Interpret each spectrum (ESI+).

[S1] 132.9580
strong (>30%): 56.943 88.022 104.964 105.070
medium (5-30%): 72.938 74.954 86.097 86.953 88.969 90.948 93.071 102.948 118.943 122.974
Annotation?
Likely inorganic or metal-containing ion. A better scan would help confirm this. (p = 0.78). RT = 14.0 min Energy setting: 30.

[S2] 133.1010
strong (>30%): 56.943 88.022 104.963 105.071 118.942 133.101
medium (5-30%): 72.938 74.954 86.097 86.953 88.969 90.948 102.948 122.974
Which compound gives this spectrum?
Losses from the precursor: C2H4 to 105.071. By mass alone: 105.071 C8H9+. Formula: undetermined. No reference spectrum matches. The spectrum may be mixed. RT = 14.0 min Energy setting: 30.

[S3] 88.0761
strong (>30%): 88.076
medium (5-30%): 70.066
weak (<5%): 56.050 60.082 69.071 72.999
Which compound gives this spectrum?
Ion formula C4H10NO+; adduct and structure open. (p = 0.92). RT = 14.0 min Energy setting: 30.
Candidates, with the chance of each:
  Diethanolamine, OCCNCCO as [M+H-H2O]+ 28%
  1,2-dimethylaziridin-2-ol, CN1CC1(C)O as [M+H]+ 5%
  2-(1-Aziridinyl)ethanol, OCCN1CC1 as [M+H]+ 4%
  other 63%
Peaks:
  56.050 = C3H6N+
  60.082 = C3H10N+
  70.066 = C4H8N+
  88.076 = C4H10NO+ precursor

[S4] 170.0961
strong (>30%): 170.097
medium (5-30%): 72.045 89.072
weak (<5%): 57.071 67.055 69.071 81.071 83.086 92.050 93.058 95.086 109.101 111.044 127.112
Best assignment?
Ion formula C12H12N+; adduct and structure open. May be an in-source fragment. RT = 14.0 min Energy setting: 30.

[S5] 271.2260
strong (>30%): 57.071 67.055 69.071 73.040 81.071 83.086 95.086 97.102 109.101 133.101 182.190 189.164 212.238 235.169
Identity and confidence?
C16H31O3+; most likely C16H30O3 as [M+H]+. No structure assigned. (p = 0.79). RT = 14.0 min Energy setting: 30.
Peaks:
  57.071 = C4H9+
  67.055 = C5H7+
  69.071 = C5H9+
  81.071 = C6H9+
  83.086 = C6H11+
  95.086 = C7H11+
  97.102 = C7H13+
  109.101 = C8H13+
  133.101 = C10H13+
  189.164 = C14H21+

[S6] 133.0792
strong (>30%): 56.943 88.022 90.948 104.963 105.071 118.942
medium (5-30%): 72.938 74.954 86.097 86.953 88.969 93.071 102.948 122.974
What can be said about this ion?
Best ion formula, uncertain: C5H13N2S+. Some main peaks are unassigned, so the spectrum may be mixed. RT = 14.0 min Energy setting: 30.

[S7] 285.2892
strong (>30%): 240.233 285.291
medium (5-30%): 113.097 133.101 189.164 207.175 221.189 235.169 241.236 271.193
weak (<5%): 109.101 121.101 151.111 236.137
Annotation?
Likely N-[3-(Dimethylamino)propyl]dodecanamide, CCCCCCCCCCCC(=O)NCCCN(C)C or a close isomer (C17H36N2O, [M+H]+). (p = 0.70). RT = 14.0 min Energy setting: 30.
Candidates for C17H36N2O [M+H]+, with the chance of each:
  N-[3-(Dimethylamino)propyl]dodecanamide, CCCCCCCCCCCC(=O)NCCCN(C)C 70%
  other 30%
Peaks:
  109.101 = C8H13+
  113.097 = C7H13O+
  121.101 = C9H13+
  133.101 = C10H13+
  151.111 = C10H15O+
  240.233 = C15H30NO+
  285.291 = C17H37N2O+ precursor

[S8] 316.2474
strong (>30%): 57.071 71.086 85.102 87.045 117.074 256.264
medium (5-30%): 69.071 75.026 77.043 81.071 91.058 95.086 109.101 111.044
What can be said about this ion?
Best ion formula, uncertain: C17H34NO4+. (p = 0.81). RT = 14.0 min Energy setting: 30.
Peaks:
  57.071 = C4H9+
  69.071 = C5H9+
  71.086 = C5H11+
  81.071 = C6H9+
  85.102 = C6H13+
  87.045 = C4H7O2+
  95.086 = C7H11+
  109.101 = C8H13+
  111.044 = C6H7O2+

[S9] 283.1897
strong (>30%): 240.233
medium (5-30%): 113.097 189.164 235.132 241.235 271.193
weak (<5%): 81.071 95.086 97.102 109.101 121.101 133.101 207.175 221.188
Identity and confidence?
Best ion formula, uncertain: C16H27O4+. Another ion of the same compound would help confirm this. Some main peaks are unassigned, so the spectrum may be mixed. RT = 14.0 min Energy setting: 30.

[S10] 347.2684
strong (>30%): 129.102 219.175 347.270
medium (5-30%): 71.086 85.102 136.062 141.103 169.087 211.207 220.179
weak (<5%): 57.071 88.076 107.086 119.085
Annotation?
Best ion formula, uncertain: C21H35N2O2+. (p = 0.59). RT = 14.0 min Energy setting: 30.
Peaks:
  57.071 = C4H9+
  71.086 = C5H11+
  85.102 = C6H13+
  88.076 = C4H10NO+
  129.102 = C6H13N2O+
  141.103 = C7H13N2O+
  211.207 = C14H27O+
  219.175 = C15H23O+
  347.270 = C21H35N2O2+ precursor

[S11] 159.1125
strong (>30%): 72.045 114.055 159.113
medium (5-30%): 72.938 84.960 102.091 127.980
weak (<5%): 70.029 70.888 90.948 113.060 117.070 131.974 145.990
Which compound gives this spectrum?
[M+H]+ of C7H14N2O2; best candidate, uncertain: N,N-dimethylmorpholine-4-carboxamide, CN(C)C(=O)N1CCOCC1. (p = 0.55). RT = 14.1 min Energy setting: 30.
Candidates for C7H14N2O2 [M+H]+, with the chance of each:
  N,N-dimethylmorpholine-4-carboxamide, CN(C)C(=O)N1CCOCC1 55%
  other 45%
Peaks:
  72.045 = C3H6NO+
  102.091 = C5H12NO+
  114.055 = C5H8NO2+
  159.113 = C7H15N2O2+ precursor

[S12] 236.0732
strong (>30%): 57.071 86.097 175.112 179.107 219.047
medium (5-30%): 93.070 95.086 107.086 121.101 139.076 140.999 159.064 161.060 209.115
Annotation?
Best ion formula, uncertain: C12H14NO2S+. A better scan would help confirm this. RT = 14.1 min Energy setting: 30.

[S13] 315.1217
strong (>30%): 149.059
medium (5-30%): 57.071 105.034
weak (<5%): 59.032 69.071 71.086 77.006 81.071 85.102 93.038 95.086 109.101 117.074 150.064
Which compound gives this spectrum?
Likely Diethylene glycol dibenzoate, O=C(OCCOCCOC(=O)c1ccccc1)c1ccccc1 (C18H18O5, [M+H]+). (p = 0.82). RT = 14.1 min Energy setting: 30.
Candidates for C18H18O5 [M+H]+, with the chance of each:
  Diethylene glycol dibenzoate, O=C(OCCOCCOC(=O)c1ccccc1)c1ccccc1 82%
  other 18%
Peaks:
  57.071 = C4H9+
  71.086 = C5H11+
  105.034 = C7H5O+ benzoyl
  149.059 = C9H9O2+

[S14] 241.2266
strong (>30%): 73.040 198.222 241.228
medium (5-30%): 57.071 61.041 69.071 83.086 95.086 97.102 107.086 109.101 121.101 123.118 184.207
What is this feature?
Best ion formula, uncertain: C14H29N2O+. (p = 0.89). RT = 14.1 min Energy setting: 30.
Peaks:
  57.071 = C4H9+
  69.071 = C5H9+
  73.040 = C2H5N2O+
  83.086 = C6H11+
  95.086 = C7H11+
  97.102 = C7H13+
  107.086 = C8H11+
  109.101 = C8H13+
  121.101 = C9H13+
  123.118 = C9H15+
  184.207 = C12H26N+
  198.222 = C13H28N+
  241.228 = C14H29N2O+ precursor

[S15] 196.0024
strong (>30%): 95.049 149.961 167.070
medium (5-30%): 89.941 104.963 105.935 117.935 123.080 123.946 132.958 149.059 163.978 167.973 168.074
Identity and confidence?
Likely inorganic or metal-containing ion. (p = 0.80). RT = 14.1 min Energy setting: 30.

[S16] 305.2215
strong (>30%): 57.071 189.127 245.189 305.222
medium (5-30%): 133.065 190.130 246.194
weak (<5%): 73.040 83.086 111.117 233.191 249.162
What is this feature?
Best ion formula, uncertain: C18H29N2O2+. Another ion of the same compound would help confirm this. RT = 14.1 min Energy setting: 30.

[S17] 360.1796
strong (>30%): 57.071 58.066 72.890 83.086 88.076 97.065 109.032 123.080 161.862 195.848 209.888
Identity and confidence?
Best ion formula, uncertain: C20H26NO5+. (p = 0.51). RT = 14.1 min Energy setting: 30.
Peaks:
  57.071 = C4H9+
  83.086 = C6H11+
  88.076 = C4H10NO+
  97.065 = C6H9O+
  123.080 = C8H11O+

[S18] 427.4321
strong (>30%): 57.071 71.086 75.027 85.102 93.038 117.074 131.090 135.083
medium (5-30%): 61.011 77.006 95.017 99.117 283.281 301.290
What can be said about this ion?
By mass alone: 99.117 C7H15+, 85.102 C6H13+, 71.086 C5H11+. Formula: undetermined. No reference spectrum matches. RT = 14.1 min Energy setting: 30.

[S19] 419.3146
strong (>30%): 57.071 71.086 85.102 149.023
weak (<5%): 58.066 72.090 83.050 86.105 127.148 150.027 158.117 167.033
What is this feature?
By mass alone: 85.102 C6H13+, 71.086 C5H11+. Formula: undetermined. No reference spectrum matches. RT = 14.1 min Energy setting: 30.

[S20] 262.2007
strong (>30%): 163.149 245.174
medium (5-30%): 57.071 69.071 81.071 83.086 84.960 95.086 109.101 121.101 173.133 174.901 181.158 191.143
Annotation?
Ion formula C13H28NO4+; adduct and structure open. Class: Fatty Acyls. (p = 1.00). RT = 14.1 min Energy setting: 30.
Peaks:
  57.071 = C4H9+
  69.071 = C5H9+
  81.071 = C6H9+
  83.086 = C6H11+
  95.086 = C7H11+
  109.101 = C8H13+
  121.101 = C9H13+
  163.149 = C12H19+
  173.133 = C13H17+
  181.158 = C12H21O+
  191.143 = C13H19O+

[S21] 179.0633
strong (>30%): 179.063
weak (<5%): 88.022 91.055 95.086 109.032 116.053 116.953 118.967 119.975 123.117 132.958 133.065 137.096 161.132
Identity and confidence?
By mass alone: 91.055 C7H7+. Formula: undetermined. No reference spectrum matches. RT = 14.1 min Energy setting: 30.

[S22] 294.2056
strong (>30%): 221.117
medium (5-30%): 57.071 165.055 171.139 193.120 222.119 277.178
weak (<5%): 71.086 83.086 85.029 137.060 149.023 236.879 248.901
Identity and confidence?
C17H28NO3+; most likely C17H24O3 as [M+NH4]+. No structure assigned. (p = 0.87). RT = 14.1 min Energy setting: 30.
Peaks:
  57.071 = C4H9+
  149.023 = C8H5O3+
  165.055 = C9H9O3+
  171.139 = C10H19O2+
  221.117 = C13H17O3+

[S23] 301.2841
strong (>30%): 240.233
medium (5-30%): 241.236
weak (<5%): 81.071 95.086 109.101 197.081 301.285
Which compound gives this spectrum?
Likely lauramidopropyl dimethylamine oxide, CCCCCCCCCCCC(=O)NCCC[N+](C)(C)[O-] or a close isomer (C17H36N2O2, [M+H]+). Class: Fatty Acyls. (p = 0.76). RT = 14.1 min Energy setting: 30.
Candidates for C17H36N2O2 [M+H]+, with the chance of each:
  lauramidopropyl dimethylamine oxide, CCCCCCCCCCCC(=O)NCCC[N+](C)(C)[O-] 76%
  other 24%
Peaks:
  240.233 = C15H30NO+
  301.285 = C17H37N2O2+ precursor

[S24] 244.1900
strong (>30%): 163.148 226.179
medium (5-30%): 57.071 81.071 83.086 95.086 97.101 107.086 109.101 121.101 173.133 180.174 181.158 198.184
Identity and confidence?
C13H26NO3+; most likely C13H25NO3 as [M+H]+. No structure assigned. Class: Fatty Acyls. (p = 0.96). RT = 14.1 min Energy setting: 30.
Candidates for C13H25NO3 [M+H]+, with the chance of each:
  13-amino-13-oxotridecanoic acid, NC(=O)CCCCCCCCCCCC(=O)O (in silico) 21%
  other 79%
Peaks:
  57.071 = C4H9+
  81.071 = C6H9+
  83.086 = C6H11+
  95.086 = C7H11+
  97.101 = C7H13+
  107.086 = C8H11+
  109.101 = C8H13+
  121.101 = C9H13+
  163.148 = C12H19+
  173.133 = C13H17+
  180.174 = C12H22N+

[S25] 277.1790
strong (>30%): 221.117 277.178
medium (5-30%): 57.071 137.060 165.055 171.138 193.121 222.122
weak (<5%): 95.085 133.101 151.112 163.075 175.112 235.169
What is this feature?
C17H25O3+; most likely C17H24O3 as [M+H]+. No structure assigned. (p = 0.79). RT = 14.1 min Energy setting: 30.
Peaks:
  57.071 = C4H9+
  137.060 = C8H9O2+
  165.055 = C9H9O3+
  171.138 = C10H19O2+
  221.117 = C13H17O3+
  235.169 = C15H23O2+
  277.178 = C17H25O3+ precursor

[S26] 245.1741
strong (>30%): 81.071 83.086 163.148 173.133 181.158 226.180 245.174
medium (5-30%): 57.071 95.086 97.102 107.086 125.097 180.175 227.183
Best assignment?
[M+H]+ of C13H24O4; a weak lead is Brassylic acid, O=C(O)CCCCCCCCCCCC(=O)O or something close to it. (p = 0.58). RT = 14.1 min Energy setting: 30.
Candidates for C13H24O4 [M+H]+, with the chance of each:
  Brassylic acid, O=C(O)CCCCCCCCCCCC(=O)O 48%
  other 52%
Peaks:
  57.071 = C4H9+
  81.071 = C6H9+
  83.086 = C6H11+
  95.086 = C7H11+
  97.102 = C7H13+
  107.086 = C8H11+
  125.097 = C8H13O+
  163.148 = C12H19+
  173.133 = C13H17+
  245.174 = C13H25O4+ precursor

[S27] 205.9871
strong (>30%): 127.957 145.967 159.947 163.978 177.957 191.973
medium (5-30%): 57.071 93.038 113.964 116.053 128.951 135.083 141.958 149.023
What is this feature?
Likely inorganic or metal-containing ion. (p = 0.80). RT = 14.2 min Energy setting: 30.

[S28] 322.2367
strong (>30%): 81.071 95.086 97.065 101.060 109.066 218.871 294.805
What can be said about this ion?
C19H32NO3+; most likely C19H28O3 as [M+NH4]+. No structure assigned. (p = 0.74). RT = 14.2 min Energy setting: 30.
Candidates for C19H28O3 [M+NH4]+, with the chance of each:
  6beta-hydroxytestosterone, CC12CCC(=O)C=C1C(O)CC1C2CCC2(C)C(O)CCC12 44%
  11beta,17beta-dihydroxyandrost-4-ene-3-one, CC12CCC(=O)C=C1CCC1C2C(O)CC2(C)C(O)CCC12 15%
  CC12CCC(O)C1C1CC(O)C3=CC(=O)CCC3(C)C1CC2 4%
  other 37%
Peaks:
  81.071 = C6H9+
  95.086 = C7H11+
  97.065 = C6H9O+
  101.060 = C5H9O2+
  109.066 = C7H9O+

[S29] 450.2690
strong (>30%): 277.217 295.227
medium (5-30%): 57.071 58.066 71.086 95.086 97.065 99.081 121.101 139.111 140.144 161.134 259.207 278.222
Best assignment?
Formula candidates: C21H40NO9+ (87% of fragment height). Assuming C21H40NO9+: fragment formulas: 295.227 C18H31O3+, 277.217 C18H29O2+, 259.207 C18H27O+, 161.134 C12H17+, 139.111 C9H15O+, 121.101 C9H13+, 99.081 C6H11O+, 97.065 C6H9O+, 95.086 C7H11+, 71.086 C5H11+, 57.071 C4H9+. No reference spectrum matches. RT = 14.2 min Energy setting: 30.

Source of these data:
Species: Homo sapiens
Instrument: Agilent 6545 QTOF
Preparation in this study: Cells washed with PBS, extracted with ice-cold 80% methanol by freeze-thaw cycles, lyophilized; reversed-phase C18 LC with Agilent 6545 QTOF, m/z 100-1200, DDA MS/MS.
Strain: MDA-MB-231
Material: breast cancer cells
Genotype: KDM2B knockdown (shKDM2B)
Extract: 80% methanol
Run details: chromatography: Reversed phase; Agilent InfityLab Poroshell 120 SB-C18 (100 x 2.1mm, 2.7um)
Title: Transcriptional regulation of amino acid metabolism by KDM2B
